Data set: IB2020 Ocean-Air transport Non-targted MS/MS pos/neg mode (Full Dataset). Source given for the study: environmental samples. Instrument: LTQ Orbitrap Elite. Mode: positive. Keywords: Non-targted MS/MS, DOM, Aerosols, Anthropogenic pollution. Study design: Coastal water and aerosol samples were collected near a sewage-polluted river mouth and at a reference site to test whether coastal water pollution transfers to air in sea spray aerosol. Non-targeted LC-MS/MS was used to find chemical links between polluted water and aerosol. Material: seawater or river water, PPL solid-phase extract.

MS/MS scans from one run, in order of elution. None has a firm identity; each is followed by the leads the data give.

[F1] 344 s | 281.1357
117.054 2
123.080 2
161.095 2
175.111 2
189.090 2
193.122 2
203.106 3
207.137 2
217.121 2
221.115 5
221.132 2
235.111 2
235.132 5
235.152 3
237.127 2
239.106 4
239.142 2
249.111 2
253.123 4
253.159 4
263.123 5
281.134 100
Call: Tentative composition C13H22NaO5+. The call may need more than this one scan.

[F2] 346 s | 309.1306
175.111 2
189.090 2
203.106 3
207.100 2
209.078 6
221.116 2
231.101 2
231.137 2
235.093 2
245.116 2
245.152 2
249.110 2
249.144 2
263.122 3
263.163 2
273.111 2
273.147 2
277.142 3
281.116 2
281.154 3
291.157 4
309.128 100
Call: Tentative composition C14H22NaO6+. Confidence 0.58.
Assigned peaks: 309.128 C14H22NaO6+ precursor; 249.110 C12H18NaO4+; 235.093 C11H16NaO4+; 231.101 C14H15O3+; 221.116 C13H17O3+; 209.078 C9H14NaO4+; 207.100 C12H15O3+; 203.106 C13H15O2+; 189.090 C12H13O2+; 175.111 C12H15O+

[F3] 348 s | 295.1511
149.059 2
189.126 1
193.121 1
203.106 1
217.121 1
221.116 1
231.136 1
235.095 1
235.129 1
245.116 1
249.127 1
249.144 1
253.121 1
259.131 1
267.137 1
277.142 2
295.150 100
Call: Likely formula C14H24O5 ([M+Na]+, ion C14H24NaO5+).

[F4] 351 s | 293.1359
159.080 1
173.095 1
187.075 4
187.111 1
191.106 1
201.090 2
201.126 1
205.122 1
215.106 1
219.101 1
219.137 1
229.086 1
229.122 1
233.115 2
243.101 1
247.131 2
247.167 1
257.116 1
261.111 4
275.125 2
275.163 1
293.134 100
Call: Tentative composition C14H22NaO5+. Confidence 0.51.
Assigned peaks: 293.134 C14H22NaO5+ precursor; 275.125 C14H20NaO4+; 219.137 C14H19O2+; 219.101 C13H15O3+; 215.106 C14H15O2+; 205.122 C13H17O2+; 201.126 C14H17O+; 201.090 C13H13O2+; 191.106 C12H15O2+; 187.111 C13H15O+; 187.075 C12H11O2+; 173.095 C12H13O+; 159.080 C11H11O+

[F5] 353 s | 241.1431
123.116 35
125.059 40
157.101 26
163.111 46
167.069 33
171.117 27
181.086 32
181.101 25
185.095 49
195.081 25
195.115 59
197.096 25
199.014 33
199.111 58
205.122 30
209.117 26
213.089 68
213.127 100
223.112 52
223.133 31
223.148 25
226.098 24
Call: Mass differences fit H2O to 223.133, CH4O to 209.117. Small ions: 163.111 C11H15O+, 125.059 C7H9O2+, 123.116 C9H15+. No formula scored well. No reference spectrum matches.

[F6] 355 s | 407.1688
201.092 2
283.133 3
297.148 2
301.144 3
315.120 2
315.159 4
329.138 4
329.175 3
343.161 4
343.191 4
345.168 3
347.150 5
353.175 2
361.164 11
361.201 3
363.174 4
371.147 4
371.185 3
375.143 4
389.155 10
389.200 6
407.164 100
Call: Mass differences fit 2 H2O to 371.147. No formula scored well. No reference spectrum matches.

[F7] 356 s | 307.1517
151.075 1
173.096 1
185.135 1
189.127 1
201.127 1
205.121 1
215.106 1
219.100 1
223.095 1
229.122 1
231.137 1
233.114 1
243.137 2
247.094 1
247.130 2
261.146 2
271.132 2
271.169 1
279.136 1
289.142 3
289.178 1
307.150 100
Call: Tentative composition C15H24NaO5+. Another ion of the same compound would help confirm this. Confidence 0.87.
Assigned peaks: 307.150 C15H24NaO5+ precursor; 247.094 C12H16NaO4+; 233.114 C12H18NaO3+; 231.137 C15H19O2+; 229.122 C15H17O2+; 223.095 C12H15O4+; 219.100 C13H15O3+; 215.106 C14H15O2+; 205.121 C13H17O2+; 201.127 C14H17O+; 189.127 C13H17O+; 173.096 C12H13O+; 151.075 C9H11O2+

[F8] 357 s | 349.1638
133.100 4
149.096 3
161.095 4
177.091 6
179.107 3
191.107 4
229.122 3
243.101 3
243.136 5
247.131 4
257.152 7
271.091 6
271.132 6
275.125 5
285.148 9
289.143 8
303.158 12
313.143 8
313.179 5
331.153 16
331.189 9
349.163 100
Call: Likely formula C19H24O6 ([M+H]+, ion C19H25O6+). Confidence 0.84.
Assigned peaks: 349.163 C19H25O6+ precursor; 331.153 C19H23O5+; 303.158 C18H23O4+; 285.148 C18H21O3+; 271.132 C17H19O3+; 257.152 C17H21O2+; 247.131 C15H19O3+; 243.101 C15H15O3+; 229.122 C15H17O2+; 191.107 C12H15O2+; 177.091 C11H13O2+; 161.095 C11H13O+; 149.096 C10H13O+; 133.100 C10H13+

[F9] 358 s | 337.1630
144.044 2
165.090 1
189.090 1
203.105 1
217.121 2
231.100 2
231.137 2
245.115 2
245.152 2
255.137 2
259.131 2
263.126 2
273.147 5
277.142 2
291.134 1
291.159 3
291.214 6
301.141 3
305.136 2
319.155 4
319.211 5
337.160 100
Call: Tentative composition C16H26NaO6+. Another ion of the same compound would help confirm this.

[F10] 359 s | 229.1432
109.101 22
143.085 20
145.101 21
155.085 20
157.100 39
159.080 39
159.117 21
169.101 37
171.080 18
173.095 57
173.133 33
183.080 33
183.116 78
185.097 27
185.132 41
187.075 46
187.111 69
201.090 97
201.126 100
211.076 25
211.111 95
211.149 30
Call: Ion formula C12H21O4+; adduct and structure open. This scan alone may not settle the call.

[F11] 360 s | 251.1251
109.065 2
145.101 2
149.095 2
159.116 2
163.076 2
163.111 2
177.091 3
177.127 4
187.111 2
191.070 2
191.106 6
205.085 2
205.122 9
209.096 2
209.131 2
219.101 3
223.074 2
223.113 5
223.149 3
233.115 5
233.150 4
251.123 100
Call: Tentative composition C12H20NaO4+. This scan alone may not settle the call.

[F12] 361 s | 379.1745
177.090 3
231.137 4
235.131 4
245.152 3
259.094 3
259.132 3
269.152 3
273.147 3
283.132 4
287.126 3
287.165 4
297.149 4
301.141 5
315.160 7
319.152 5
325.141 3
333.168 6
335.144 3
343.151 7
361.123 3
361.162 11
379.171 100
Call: Likely formula C20H26O7 ([M+H]+, ion C20H27O7+). Confidence 0.89.
Assigned peaks: 379.171 C20H27O7+ precursor; 333.168 C19H25O5+; 325.141 C20H21O4+; 319.152 C18H23O5+; 287.126 C17H19O4+; 283.132 C18H19O3+; 273.147 C17H21O3+; 269.152 C18H21O2+; 259.132 C16H19O3+; 245.152 C16H21O2+; 235.131 C14H19O3+; 231.137 C15H19O2+; 177.090 C11H13O2+

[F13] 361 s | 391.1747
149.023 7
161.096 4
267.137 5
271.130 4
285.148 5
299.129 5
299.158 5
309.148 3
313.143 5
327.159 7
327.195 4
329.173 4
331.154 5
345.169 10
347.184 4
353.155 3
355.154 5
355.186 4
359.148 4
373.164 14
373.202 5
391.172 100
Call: Likely formula C21H26O7 ([M+H]+, ion C21H27O7+). Confidence 0.73.
Assigned peaks: 391.172 C21H27O7+ precursor; 373.164 C21H25O6+; 359.148 C20H23O6+; 347.184 C20H27O5+; 329.173 C20H25O4+; 327.159 C20H23O4+; 309.148 C20H21O3+; 285.148 C18H21O3+; 267.137 C18H19O2+; 161.096 C11H13O+; 149.023 C8H5O3+

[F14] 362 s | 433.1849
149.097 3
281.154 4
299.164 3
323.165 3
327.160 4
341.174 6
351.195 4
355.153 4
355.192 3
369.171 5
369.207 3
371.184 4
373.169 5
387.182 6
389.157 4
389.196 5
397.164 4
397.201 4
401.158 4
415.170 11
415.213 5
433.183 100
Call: Tentative composition C23H29O8+. This scan alone may not settle the call.

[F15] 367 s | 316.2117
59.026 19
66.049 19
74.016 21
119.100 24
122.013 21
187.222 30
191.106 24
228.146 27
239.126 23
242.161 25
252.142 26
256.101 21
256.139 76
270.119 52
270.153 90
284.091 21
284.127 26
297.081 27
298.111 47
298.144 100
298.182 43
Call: Tentative composition C16H30NO5+. Another ion of the same compound would help confirm this.
